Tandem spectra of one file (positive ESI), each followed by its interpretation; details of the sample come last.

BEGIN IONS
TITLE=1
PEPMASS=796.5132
95.0857 5 C7H11+
146.9839 6 C4H4O4P+
181.0853 6 C10H13O3+
184.0738 100 C5H15NO4P+
185.0774 7
226.9513 8
313.2736 9 C19H37O3+
621.4881 17
622.4841 11
637.4796 5 C34H70O8P+
652.5380 5
793.5297 5
794.5739 6
END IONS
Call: Likely the lipid PS 37:5 (C43H74NO10P, [M+H]+). Observed at 8.8 min.

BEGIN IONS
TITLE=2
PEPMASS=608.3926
184.0735 100 C5H15NO4P+
185.0786 7
186.0686 6
200.9530 11
336.9258 5
437.1908 6
468.3742 6
605.4234 6
608.3864 16 C30H59NO9P+ (precursor)
END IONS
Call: Tentative composition C30H59NO9P+. Likely class: Glycerophospholipids. Observed at 7.4 min.

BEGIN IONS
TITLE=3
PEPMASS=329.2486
91.0537 50 C7H7+
93.0704 43 C7H9+
105.0710 65 C8H9+
107.0869 41
117.0711 59
119.0861 75 C9H11+
121.1005 53 C9H13+
131.0844 100
133.1016 90 C10H13+
145.1017 57 C11H13+
147.1164 53 C11H15+
159.1163 53 C12H15+
173.1327 56 C13H17+
329.2474 91 C22H33O2+ (precursor)
END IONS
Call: Composition C22H33O2+; not identified further. Likely class: Fatty Acyls. Observed at 7.9 min.

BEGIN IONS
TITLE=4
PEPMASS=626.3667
184.0738 13 C5H15NO4P+
265.0122 8 C8H10O8P+
283.0209 49 C8H12O9P+
289.9500 5
341.3076 27 C24H39N+•
435.3132 51 C26H43O5+
436.3137 6
540.0032 6
541.0080 8
559.0151 7
622.0275 5
623.0295 100
623.3165 8
624.0313 38
END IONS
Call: Tentative composition C29H57NO11P+. This ion alone may not settle the call. Observed at 6.7 min.

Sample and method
Species: Mus musculus
Mass spectrometer: maXis
Study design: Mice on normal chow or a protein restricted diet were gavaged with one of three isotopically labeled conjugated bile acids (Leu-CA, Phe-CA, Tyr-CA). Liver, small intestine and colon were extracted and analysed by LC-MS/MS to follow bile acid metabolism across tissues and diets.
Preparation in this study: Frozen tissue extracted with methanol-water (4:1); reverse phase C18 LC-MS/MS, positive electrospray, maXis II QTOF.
Treatment: gavage of labeled Leu-CA
Latitude and longitude as deposited: 32.88 N, 117.23 W
Method: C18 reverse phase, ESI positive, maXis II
Sex: female
Medium: normal chow
Extract: methanol-water (4:1)
Material: liver
Title: Isotopically Labeled Bile Acid Gavage Experiment
